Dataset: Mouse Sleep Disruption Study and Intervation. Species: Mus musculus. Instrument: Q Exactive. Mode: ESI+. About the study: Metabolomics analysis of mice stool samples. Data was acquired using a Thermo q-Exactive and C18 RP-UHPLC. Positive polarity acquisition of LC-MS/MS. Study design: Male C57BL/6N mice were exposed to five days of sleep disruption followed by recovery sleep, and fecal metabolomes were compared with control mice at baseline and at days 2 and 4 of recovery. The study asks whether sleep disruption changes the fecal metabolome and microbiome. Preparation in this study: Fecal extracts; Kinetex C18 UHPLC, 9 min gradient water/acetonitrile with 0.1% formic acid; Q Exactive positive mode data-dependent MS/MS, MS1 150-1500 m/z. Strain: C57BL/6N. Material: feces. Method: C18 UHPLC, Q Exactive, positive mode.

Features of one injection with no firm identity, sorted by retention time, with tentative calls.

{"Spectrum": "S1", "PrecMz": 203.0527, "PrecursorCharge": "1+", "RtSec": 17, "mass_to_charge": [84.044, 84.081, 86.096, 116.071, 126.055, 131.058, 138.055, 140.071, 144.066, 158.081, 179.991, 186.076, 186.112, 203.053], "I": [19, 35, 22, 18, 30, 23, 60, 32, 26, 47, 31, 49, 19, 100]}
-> Fragments with one fitting formula: 138.055 C7H8NO2+, 126.055 C6H8NO2+, 84.044 C4H6NO+.

{"Spectrum": "S2", "PrecMz": 244.0789, "PrecursorCharge": "1+", "RtSec": 17, "mass_to_charge": [70.065, 72.081, 73.029, 84.045, 84.081, 86.097, 112.050, 116.071, 129.102, 143.019, 203.054, 226.069, 227.103, 244.079], "I": [18, 4, 9, 5, 23, 5, 43, 6, 7, 4, 6, 14, 7, 100], "ion": ["C4H8N+", "C4H10N+", "C3H5O2+", "C4H6NO+", "C5H10N+", "C5H12N+", "", "C5H10NO2+", "", "", "C8H11O6+ (H4NNa lost)", "C8H13NNaO5+ (H2O lost)", "", "precursor"]}
-> C8H15NNaO6+; most likely C8H15NO6 as [M+Na]+. No structure assigned.
Candidates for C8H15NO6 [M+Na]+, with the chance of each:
  0.25 N-acetylglucosamine, CC(=O)NC1C(O)OC(CO)C(O)C1O
  0.14 CN(C=O)C1C(O)OC(CO)C(O)C1O
  0.09 N-Acetyl-D-Mannosamine, CC(=O)NC(C=O)C(O)C(O)C(O)CO
  0.52 something else

{"Spectrum": "S3", "PrecMz": 260.0520, "PrecursorCharge": "1+", "RtSec": 18, "mass_to_charge": [84.081, 85.029, 86.097, 97.028, 98.984, 129.102, 130.050, 130.086, 147.076, 147.113, 176.034, 185.039, 199.108, 243.170], "I": [100, 14, 33, 10, 31, 31, 10, 19, 12, 23, 10, 15, 17, 9], "ion": ["C5H10N+", "C4H5O2+", "C5H12N+", "C5H5O2+", "H4O4P+", "", "C5H8NO3+", "C6H12NO2+", "", "", "", "", "", ""]}
-> Best ion formula, uncertain: C6H15NO8P+.

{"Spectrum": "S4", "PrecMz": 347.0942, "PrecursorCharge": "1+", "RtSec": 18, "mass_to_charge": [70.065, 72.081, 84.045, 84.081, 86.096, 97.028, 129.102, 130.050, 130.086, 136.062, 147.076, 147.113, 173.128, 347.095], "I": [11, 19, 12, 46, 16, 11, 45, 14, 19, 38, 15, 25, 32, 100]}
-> Fragments with one fitting formula: 147.076 C5H11N2O3+, 130.086 C6H12NO2+, 130.050 C5H8NO3+, 129.102 C6H13N2O+, 97.028 C5H5O2+, 86.096 C5H12N+, 84.081 C5H10N+, 84.045 C4H6NO+, 72.081 C4H10N+, 70.065 C4H8N+. Candidate ion formulas, none certain: C10H15N6O8+ (90% of fragment height).

{"Spectrum": "S5", "PrecMz": 280.1022, "PrecursorCharge": "1+", "RtSec": 18, "mass_to_charge": [81.034, 84.081, 97.028, 128.070, 130.050, 130.086, 180.065, 216.087, 216.123, 226.071, 244.081, 244.118, 262.092, 262.128], "I": [67, 60, 53, 40, 44, 35, 73, 33, 32, 51, 43, 35, 100, 89], "ion": ["C5H5O+", "C5H10N+", "C5H5O2+", "C6H10NO2+", "C5H8NO3+", "C6H12NO2+", "C9H10NO3+", "C9H14NO5+ (CH2O2 + H2O lost)", "", "C10H12NO5+ (3 H2O lost)", "C10H14NO6+ (2 H2O lost)", "", "C10H16NO7+ (H2O lost)", ""]}
-> C10H18NO8+; most likely C10H17NO8 as [M+H]+. No structure assigned. A better scan would help confirm this.
Candidates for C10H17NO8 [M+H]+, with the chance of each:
  0.06 O=C(O)CCC(NCC1(O)OCC(O)C1O)C(=O)O (in silico)
  0.03 O=C(O)CCC(NCC(=O)C(O)C(O)CO)C(=O)O (in silico)
  0.03 NC(CCC(=O)O)C(=O)OCC1OC(O)C(O)C1O
  0.88 something else

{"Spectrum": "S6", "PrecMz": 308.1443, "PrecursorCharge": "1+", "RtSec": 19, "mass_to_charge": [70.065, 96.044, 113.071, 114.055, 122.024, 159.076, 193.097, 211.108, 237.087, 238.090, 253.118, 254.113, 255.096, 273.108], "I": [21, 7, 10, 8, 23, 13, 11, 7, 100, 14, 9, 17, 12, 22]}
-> Losses from the precursor: H2O + NH3 to 273.108, 3 H2O to 254.113. Fragments with one fitting formula: 159.076 C6H11N2O3+, 114.055 C5H8NO2+, 113.071 C5H9N2O+, 96.044 C5H6NO+, 70.065 C4H8N+.

{"Spectrum": "S7", "PrecMz": 262.0920, "PrecursorCharge": "1+", "RtSec": 19, "mass_to_charge": [72.081, 81.034, 84.044, 84.081, 85.028, 97.028, 98.984, 130.050, 174.112, 180.065, 216.123, 226.071, 244.118, 262.092], "I": [43, 55, 50, 75, 58, 78, 100, 43, 43, 82, 58, 48, 51, 53], "ion": ["C4H10N+", "C5H5O+", "C4H6NO+", "C5H10N+", "C4H5O2+", "C5H5O2+", "", "C5H8NO3+", "C8H16NO3+ (C2O4 lost)", "C9H10NO3+ (CH6O4 lost)", "", "C10H12NO5+ (2 H2O lost)", "", "precursor"]}
-> C10H16NO7+; most likely C10H15NO7 as [M+H]+. No structure assigned. Class: Carboxylic acids and derivatives.

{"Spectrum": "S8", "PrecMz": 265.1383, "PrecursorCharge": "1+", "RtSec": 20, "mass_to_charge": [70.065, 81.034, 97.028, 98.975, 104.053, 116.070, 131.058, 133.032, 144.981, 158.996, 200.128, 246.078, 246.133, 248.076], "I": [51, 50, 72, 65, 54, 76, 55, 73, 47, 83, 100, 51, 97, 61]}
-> Best ion formula, uncertain: C10H21N2O6+. This ion alone may not settle the call.

{"Spectrum": "S9", "PrecMz": 351.1736, "PrecursorCharge": "1+", "RtSec": 21, "mass_to_charge": [72.081, 84.081, 122.060, 150.091, 151.039, 178.050, 179.034, 186.113, 267.134, 297.107, 297.143, 315.154, 316.102, 333.164], "I": [42, 23, 21, 51, 23, 23, 54, 37, 72, 29, 100, 33, 27, 22], "ion": ["C4H10N+", "C5H10N+", "C7H8NO+", "C9H12NO+", "C8H7O3+", "C9H8NO3+", "C9H7O4+", "C9H16NO3+", "C13H19N2O4+ (CH8O4 lost)", "", "C14H21N2O5+ (3 H2O lost)", "C14H23N2O6+ (2 H2O lost)", "", "C14H25N2O7+ (H2O lost)"]}
-> Best ion formula, uncertain: C14H27N2O8+. A better scan would help confirm this.

{"Spectrum": "S10", "PrecMz": 344.1314, "PrecursorCharge": "1+", "RtSec": 21, "mass_to_charge": [69.034, 70.065, 85.028, 97.028, 127.039, 136.076, 148.076, 165.055, 182.081, 194.081, 280.117, 308.112, 326.123, 327.126], "I": [13, 17, 18, 24, 21, 37, 32, 38, 38, 16, 42, 61, 100, 22], "ion": ["C4H5O+", "C4H8N+", "C4H5O2+", "C5H5O2+", "C6H7O3+", "C8H10NO+", "C9H10NO+", "C9H9O3+", "C9H12NO3+", "C10H12NO3+", "C14H18NO5+ (CH2O2 + H2O lost)", "C15H18NO6+ (2 H2O lost)", "C15H20NO7+ (H2O lost)", ""]}
-> Likely N-Fructosyl tyrosine, O=C(O)C(Cc1ccc(O)cc1)NCC1(O)OC(CO)C(O)C1O or a close isomer (C15H21NO8, [M+H]+). Class: Carboxylic acids and derivatives.
Candidates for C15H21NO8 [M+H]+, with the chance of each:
  0.27 N-Fructosyl tyrosine, O=C(O)C(Cc1ccc(O)cc1)NCC1(O)OC(CO)C(O)C1O
  0.15 N-(1-deoxy-fructopyranos-1-yl)-tyrosine betaine, O=C(O)C(Cc1ccc(O)cc1)NCC1(O)OCC(O)C(O)C1O
  0.03 O=C(O)C(Cc1ccc(O)cc1)NCC(=O)C(O)C(O)C(O)CO
  0.55 something else

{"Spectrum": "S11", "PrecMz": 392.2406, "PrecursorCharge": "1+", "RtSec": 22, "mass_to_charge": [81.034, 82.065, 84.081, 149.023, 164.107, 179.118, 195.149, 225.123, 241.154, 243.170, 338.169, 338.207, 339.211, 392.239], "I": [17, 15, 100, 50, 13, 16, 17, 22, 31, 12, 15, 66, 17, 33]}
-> Fragments with one fitting formula: 164.107 C10H14NO+, 84.081 C5H10N+, 82.065 C5H8N+, 81.034 C5H5O+.

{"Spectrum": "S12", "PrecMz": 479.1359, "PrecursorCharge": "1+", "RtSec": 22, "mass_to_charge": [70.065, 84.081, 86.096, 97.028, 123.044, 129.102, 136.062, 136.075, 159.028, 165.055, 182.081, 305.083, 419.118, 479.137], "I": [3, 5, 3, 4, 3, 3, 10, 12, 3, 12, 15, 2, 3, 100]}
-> Fragments with one fitting formula: 123.044 C7H7O2+, 86.096 C5H12N+, 84.081 C5H10N+, 70.065 C4H8N+.

{"Spectrum": "S13", "PrecMz": 260.1961, "PrecursorCharge": "1+", "RtSec": 23, "mass_to_charge": [72.081, 84.081, 85.084, 86.096, 101.107, 129.102, 130.050, 130.086, 143.118, 147.076, 147.113, 148.060, 243.170, 260.196], "I": [7, 100, 5, 55, 5, 26, 10, 5, 8, 17, 14, 7, 13, 28], "ion": ["C4H10N+", "C5H10N+", "", "C5H12N+", "C5H13N2+", "C6H13N2O+", "C5H8NO3+", "C6H12NO2+", "C7H15N2O+", "C5H11N2O3+", "C6H15N2O2+", "", "C12H23N2O3+ (NH3 lost)", "precursor"]}
-> Likely H-Lys-Leu-OH, CC(C)CC(NC(=O)C(N)CCCCN)C(=O)O or a close isomer (C12H25N3O3, [M+H]+).
Candidates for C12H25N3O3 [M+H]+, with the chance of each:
  0.09 Lysyl-Isoleucine, CCC(C)C(NC(=O)C(N)CCCCN)C(=O)O
  0.05 isoleucyl-lysine, CCC(C)C(N)C(=O)NC(CCCCN)C(=O)O
  0.05 H-Lys-Leu-OH, CC(C)CC(NC(=O)C(N)CCCCN)C(=O)O
  0.03 6-amino-2-(2-aminohexanoylamino)hexanoic acid, CCCCC(N)C(=O)NC(CCCCN)C(=O)O
  0.78 something else

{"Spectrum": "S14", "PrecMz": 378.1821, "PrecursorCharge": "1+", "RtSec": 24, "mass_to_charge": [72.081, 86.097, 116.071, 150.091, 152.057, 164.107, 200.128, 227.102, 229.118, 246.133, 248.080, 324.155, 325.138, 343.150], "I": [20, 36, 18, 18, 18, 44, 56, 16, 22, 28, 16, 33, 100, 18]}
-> Fragments with one fitting formula: 164.107 C10H14NO+, 116.071 C5H10NO2+, 86.097 C5H12N+, 72.081 C4H10N+.

{"Spectrum": "S15", "PrecMz": 276.1431, "PrecursorCharge": "1+", "RtSec": 24, "mass_to_charge": [72.081, 86.096, 88.039, 97.028, 132.102, 138.055, 144.102, 159.028, 159.113, 160.032, 212.128, 230.139, 258.133, 276.143], "I": [9, 26, 12, 6, 12, 13, 5, 100, 7, 7, 8, 29, 25, 24], "ion": ["C4H10N+", "C5H12N+", "C3H6NO2+", "C5H5O2+", "C6H14NO2+", "C7H8NO2+", "C7H14NO2+", "C6H7O5+", "", "", "C11H18NO3+ (CH2O2 + H2O lost)", "C11H20NO4+ (CH2O2 lost)", "C12H20NO5+ (H2O lost)", "precursor"]}
-> Best ion formula, uncertain: C12H22NO6+. A better scan would help confirm this.

{"Spectrum": "S16", "PrecMz": 200.1273, "PrecursorCharge": "1+", "RtSec": 25, "mass_to_charge": [69.070, 70.065, 72.081, 74.097, 84.081, 86.096, 98.096, 128.951, 129.102, 135.945, 146.961, 155.974, 158.961, 200.128], "I": [15, 40, 15, 33, 24, 36, 25, 41, 23, 14, 20, 15, 15, 100], "ion": ["C5H9+", "C4H8N+", "C4H10N+", "C4H12N+", "C5H10N+", "C5H12N+", "C6H12N+", "", "", "", "", "", "", "precursor"]}
-> The ion is C10H18NO3+.

{"Spectrum": "S17", "PrecMz": 228.1220, "PrecursorCharge": "1+", "RtSec": 25, "mass_to_charge": [70.065, 72.081, 84.044, 84.081, 86.096, 114.055, 118.086, 129.102, 182.117, 183.112, 193.097, 205.001, 211.107, 228.122], "I": [33, 99, 61, 43, 69, 27, 48, 44, 83, 100, 42, 24, 36, 93], "ion": ["C4H8N+", "C4H10N+", "C4H6NO+", "C5H10N+", "C5H12N+", "C5H8NO2+", "C5H12NO2+", "", "C10H16NO2+ (CH2O2 lost)", "", "", "", "", "precursor"]}
-> The ion is C11H18NO4+. Class: Carboxylic acids and derivatives.

{"Spectrum": "S18", "PrecMz": 527.1618, "PrecursorCharge": "1+", "RtSec": 26, "mass_to_charge": [73.029, 97.028, 115.039, 159.028, 160.032, 200.128, 218.138, 228.123, 246.133, 275.075], "I": [10, 7, 5, 100, 5, 10, 5, 8, 37, 27], "ion": ["C3H5O2+", "C5H5O2+", "C5H7O3+", "C5H4N4NaO+", "", "C10H18NO3+", "", "", "", ""]}
-> Best ion formula, uncertain: C20H24N8NaO8+.
Candidates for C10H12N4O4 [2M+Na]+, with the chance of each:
  0.30 Deoxyinosine, O=c1[nH]cnc2c1ncn2C1CC(O)C(CO)O1
  0.70 something else

{"Spectrum": "S19", "PrecMz": 308.1326, "PrecursorCharge": "1+", "RtSec": 26, "mass_to_charge": [85.028, 86.096, 97.028, 131.081, 150.058, 176.066, 207.113, 210.112, 244.117, 253.118, 262.129, 272.112, 290.123, 308.132], "I": [29, 68, 41, 35, 42, 88, 57, 33, 100, 79, 45, 96, 72, 38], "ion": ["C4H5O2+", "C5H12N+", "C5H5O2+", "", "", "", "", "C11H16NO3+ (CH6O5 lost)", "C11H18NO5+ (CH2O2 + H2O lost)", "", "C11H20NO6+ (CH2O2 lost)", "C12H18NO6+ (2 H2O lost)", "C12H20NO7+ (H2O lost)", "precursor"]}
-> C12H22NO8+; most likely C12H21NO8 as [M+H]+. No structure assigned. Class: Carboxylic acids and derivatives.
Candidates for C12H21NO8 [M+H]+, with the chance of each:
  0.14 CC(C)CC(NC(=O)C1OC(O)C(O)C(O)C1O)C(=O)O (in silico)
  0.03 CCC(C)C(NC(=O)C1OC(O)C(O)C(O)C1O)C(=O)O (in silico)
  0.83 something else

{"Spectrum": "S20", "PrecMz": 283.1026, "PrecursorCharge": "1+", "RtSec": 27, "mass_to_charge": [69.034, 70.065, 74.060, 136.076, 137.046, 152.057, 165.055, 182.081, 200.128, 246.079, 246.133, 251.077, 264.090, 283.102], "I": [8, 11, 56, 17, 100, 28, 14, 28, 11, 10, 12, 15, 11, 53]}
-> Losses from the precursor: CH4O to 251.077, C6H10O4 to 137.046. Fragments with one fitting formula: 137.046 C5H5N4O+, 74.060 C3H8NO+, 70.065 C4H8N+, 69.034 C4H5O+.

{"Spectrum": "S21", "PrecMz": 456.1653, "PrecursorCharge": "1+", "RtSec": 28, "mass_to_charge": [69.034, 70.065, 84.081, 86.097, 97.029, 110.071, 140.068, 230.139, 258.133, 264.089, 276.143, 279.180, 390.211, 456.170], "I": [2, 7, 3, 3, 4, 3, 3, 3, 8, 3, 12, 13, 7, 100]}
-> Fragments with one fitting formula: 97.029 C5H5O2+, 86.097 C5H12N+, 84.081 C5H10N+, 70.065 C4H8N+, 69.034 C4H5O+.

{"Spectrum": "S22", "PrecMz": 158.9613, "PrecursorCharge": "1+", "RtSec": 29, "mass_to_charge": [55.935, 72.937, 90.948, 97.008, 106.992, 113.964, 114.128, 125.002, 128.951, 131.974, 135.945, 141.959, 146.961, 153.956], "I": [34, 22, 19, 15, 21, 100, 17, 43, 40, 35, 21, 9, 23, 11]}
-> Reads as inorganic or metal-containing ion.

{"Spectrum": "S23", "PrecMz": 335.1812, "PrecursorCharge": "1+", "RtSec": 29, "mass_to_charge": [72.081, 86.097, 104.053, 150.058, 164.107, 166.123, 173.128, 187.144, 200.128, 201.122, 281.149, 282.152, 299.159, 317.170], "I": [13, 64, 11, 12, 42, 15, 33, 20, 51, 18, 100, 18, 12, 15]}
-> Losses from the precursor: H2O to 317.170, 2 H2O to 299.159, 3 H2O to 281.149, C6H10O5 to 173.128. Candidate ion formulas, none certain: C14H27N2O7+ (83% of fragment height). Top candidate: [M+H]+ of C14H26N2O7. Assuming C14H27N2O7+: fragments: 317.170 C14H25N2O6+, 299.159 C14H23N2O5+, 281.149 C14H21N2O4+, 200.128 C10H18NO3+, 187.144 C9H19N2O2+, 173.128 C8H17N2O2+, 166.123 C10H16NO+, 164.107 C10H14NO+, 86.097 C5H12N+, 72.081 C4H10N+.

{"Spectrum": "S24", "PrecMz": 283.1291, "PrecursorCharge": "1+", "RtSec": 29, "mass_to_charge": [56.050, 70.065, 74.060, 86.096, 120.081, 121.084, 136.062, 136.076, 137.046, 165.055, 166.072, 182.081, 237.123, 283.129], "I": [10, 12, 100, 10, 14, 11, 22, 27, 58, 30, 11, 54, 11, 10], "ion": ["C3H6N+", "C4H8N+", "C3H8NO+", "C5H12N+", "C8H10N+", "", "", "C8H10NO+", "", "C9H9O3+", "", "C9H12NO3+", "C12H17N2O3+ (CH2O2 lost)", "precursor"]}
-> Likely Thr-Tyr, CC(O)C(N)C(=O)NC(Cc1ccc(O)cc1)C(=O)O or a close isomer (C13H18N2O5, [M+H]+). Class: Carboxylic acids and derivatives.
Candidates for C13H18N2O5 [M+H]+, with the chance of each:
  0.72 Thr-Tyr, CC(O)C(N)C(=O)NC(Cc1ccc(O)cc1)C(=O)O
  0.28 something else

{"Spectrum": "S25", "PrecMz": 375.1845, "PrecursorCharge": "1+", "RtSec": 30, "mass_to_charge": [72.081, 84.045, 84.081, 86.097, 102.055, 118.086, 129.102, 130.050, 134.045, 147.076, 183.113, 200.139, 201.123, 215.138], "I": [35, 23, 18, 100, 17, 19, 16, 21, 19, 29, 14, 23, 20, 14], "ion": ["C4H10N+", "C4H6NO+", "C5H10N+", "C5H12N+", "C4H8NO2+", "C5H12NO2+", "C6H13N2O+", "C5H8NO3+", "C4H8NO4+", "C5H11N2O3+", "C9H15N2O2+", "C9H18N3O2+", "C9H17N2O3+", "C10H19N2O3+"]}
-> Tentatively Leu-Asp-Gln, CC(C)CC(N)C(=O)NC(CC(=O)O)C(=O)NC(CCC(N)=O)C(=O)O or a related isomer (C15H26N4O7, [M+H]+).
Candidates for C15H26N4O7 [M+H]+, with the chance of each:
  0.16 Leu-Asp-Gln, CC(C)CC(N)C(=O)NC(CC(=O)O)C(=O)NC(CCC(N)=O)C(=O)O
  0.84 something else

{"Spectrum": "S26", "PrecMz": 434.1865, "PrecursorCharge": "1+", "RtSec": 30, "mass_to_charge": [70.065, 72.081, 84.044, 84.081, 86.096, 112.051, 127.087, 169.097, 201.069, 221.129, 323.156, 381.175, 416.179, 434.189], "I": [13, 38, 5, 5, 41, 6, 11, 32, 15, 6, 12, 5, 6, 100], "ion": ["C4H8N+", "C4H10N+", "C4H6NO+", "C5H10N+", "C5H12N+", "C4H6N3O+", "C6H11N2O+", "C8H13N2O2+", "", "C12H17N2O2+", "C12H27N4O2S2+", "", "C17H30N5O3S2+ (H2O lost)", "precursor"]}
-> Best ion formula, uncertain: C17H32N5O4S2+. A better scan would help confirm this.

{"Spectrum": "S27", "PrecMz": 321.1651, "PrecursorCharge": "1+", "RtSec": 31, "mass_to_charge": [70.065, 74.060, 86.096, 145.097, 164.107, 173.128, 175.119, 200.128, 201.123, 267.133, 268.137, 285.143, 303.153, 305.159], "I": [47, 13, 56, 14, 34, 48, 27, 32, 12, 100, 20, 17, 22, 13], "ion": ["C4H8N+", "C3H8NO+", "C5H12N+", "C6H13N2O2+", "C10H14NO+", "C8H17N2O2+", "", "C10H18NO3+", "C9H17N2O3+", "C13H19N2O4+ (3 H2O lost)", "", "C13H21N2O5+ (2 H2O lost)", "", ""]}
-> C13H25N2O7+; most likely C13H24N2O7 as [M+H]+. No structure assigned. A better scan would help confirm this.

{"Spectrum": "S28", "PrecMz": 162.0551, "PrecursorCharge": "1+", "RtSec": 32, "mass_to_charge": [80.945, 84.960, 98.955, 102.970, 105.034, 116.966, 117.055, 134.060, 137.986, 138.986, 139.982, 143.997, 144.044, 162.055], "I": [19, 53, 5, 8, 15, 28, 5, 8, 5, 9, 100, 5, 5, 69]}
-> Likely magnesium adduct ion: MgC3H12N3OS+.

{"Spectrum": "S29", "PrecMz": 341.1202, "PrecursorCharge": "1+", "RtSec": 32, "mass_to_charge": [70.065, 74.060, 84.081, 120.080, 131.081, 136.076, 159.076, 165.054, 182.081, 205.047, 210.050, 266.076, 306.095, 341.121], "I": [5, 6, 7, 6, 10, 11, 6, 5, 13, 20, 9, 8, 7, 100], "ion": ["C4H8N+", "C3H8NO+", "C5H10N+", "C8H10N+", "C5H11N2O2+", "C8H10NO+", "C6H11N2O3+", "C9H9O3+", "C9H12NO3+", "C9H10NaO4+", "C8H8N3O4+", "C12H11N4NaO2+•", "", "precursor"]}
-> Tentatively histidyltyrosine, NC(Cc1cnc[nH]1)C(=O)NC(Cc1ccc(O)cc1)C(=O)O or a related isomer (C15H18N4O4, [M+Na]+). A better scan would help confirm this.
Candidates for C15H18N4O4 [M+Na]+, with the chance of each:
  0.58 histidyltyrosine, NC(Cc1cnc[nH]1)C(=O)NC(Cc1ccc(O)cc1)C(=O)O
  0.42 something else
